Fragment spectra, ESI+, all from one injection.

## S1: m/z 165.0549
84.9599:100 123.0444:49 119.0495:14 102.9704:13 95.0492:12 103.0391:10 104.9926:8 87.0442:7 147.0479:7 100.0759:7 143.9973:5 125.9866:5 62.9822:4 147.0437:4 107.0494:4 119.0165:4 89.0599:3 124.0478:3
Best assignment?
The ion is C9H9O3+. Much of the strong signal is not assigned to this ion. Observed at 24 s.

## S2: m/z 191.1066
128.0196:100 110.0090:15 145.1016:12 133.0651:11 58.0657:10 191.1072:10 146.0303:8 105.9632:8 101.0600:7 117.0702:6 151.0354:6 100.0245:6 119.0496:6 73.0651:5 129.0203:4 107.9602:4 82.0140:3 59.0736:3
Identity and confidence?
The ion is C12H15O2+. A better scan would help confirm this. Much of the strong signal is not assigned to this ion. Observed at 184 s.

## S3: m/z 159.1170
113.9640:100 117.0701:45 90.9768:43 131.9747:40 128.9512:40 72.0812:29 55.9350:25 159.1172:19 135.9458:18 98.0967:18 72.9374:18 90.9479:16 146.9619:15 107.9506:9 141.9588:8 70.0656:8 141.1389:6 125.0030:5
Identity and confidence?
Best ion formula, uncertain: C12H15+. May be an in-source fragment. Much of the strong signal is not assigned to this ion. Observed at 180 s.

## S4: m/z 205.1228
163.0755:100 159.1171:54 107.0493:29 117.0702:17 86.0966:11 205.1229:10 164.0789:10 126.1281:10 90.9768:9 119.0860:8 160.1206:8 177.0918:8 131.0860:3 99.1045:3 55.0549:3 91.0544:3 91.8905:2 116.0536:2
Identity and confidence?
Precursor loses C3H6 to 163.0755, CH2O2 to 159.1171. Low-mass fragments fit 159.1171 C12H15+, 126.1281 C8H16N+, 119.0860 C9H11+, 117.0702 C9H9+, 107.0493 C7H7O+, 86.0966 C5H12N+. No formula scored well. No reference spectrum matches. Observed at 205 s.

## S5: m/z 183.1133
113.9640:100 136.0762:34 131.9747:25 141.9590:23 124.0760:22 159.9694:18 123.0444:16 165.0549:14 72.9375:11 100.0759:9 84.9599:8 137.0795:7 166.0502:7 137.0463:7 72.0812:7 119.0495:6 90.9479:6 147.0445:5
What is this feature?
Best ion formula, uncertain: C9H15N2O2+. This ion alone may not settle the call. Much of the strong signal is not assigned to this ion. Observed at 26 s.

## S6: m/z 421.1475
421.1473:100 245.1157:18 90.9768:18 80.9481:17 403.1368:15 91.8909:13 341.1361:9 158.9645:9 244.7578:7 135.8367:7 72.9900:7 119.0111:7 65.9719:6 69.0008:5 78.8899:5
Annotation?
Best ion formula, uncertain: C19H26NaO9+. Observed at 177 s.

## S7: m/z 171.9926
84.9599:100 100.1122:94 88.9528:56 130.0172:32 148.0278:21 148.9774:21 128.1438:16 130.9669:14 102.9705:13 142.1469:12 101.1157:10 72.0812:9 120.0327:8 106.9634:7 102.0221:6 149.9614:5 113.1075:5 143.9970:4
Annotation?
Probably not a sample metabolite as such: iron adduct ion, FeC4H8N2O2+. A better scan would help confirm this. Confidence 0.92. Observed at 12 s.

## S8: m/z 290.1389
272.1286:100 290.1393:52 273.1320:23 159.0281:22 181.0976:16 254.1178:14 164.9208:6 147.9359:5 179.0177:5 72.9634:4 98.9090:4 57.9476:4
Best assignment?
Best ion formula, uncertain: C16H20NO4+. Confidence 0.89. Observed at 29 s.
Candidates for C16H19NO4 [M+H]+, with the chance of each: Dihydrolycorine, OC1CC2CCN3Cc4cc5c(cc4C(C1O)C23)OCO5 0.20; OC1CCC2N3CCC2(c2cc4c(cc2C3)OCO4)C1O 0.07; none of these 0.73
Assigned peaks: 290.1393: C16H20NO4+ (precursor); 272.1286: C16H18NO3+ loss of H2O; 254.1178: C16H16NO2+ loss of 2 H2O

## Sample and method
Species: Homo sapiens
Instrument: Q Exactive
Material: serum
Dataset: U19 T1000 Serum Untargeted Metabolomics
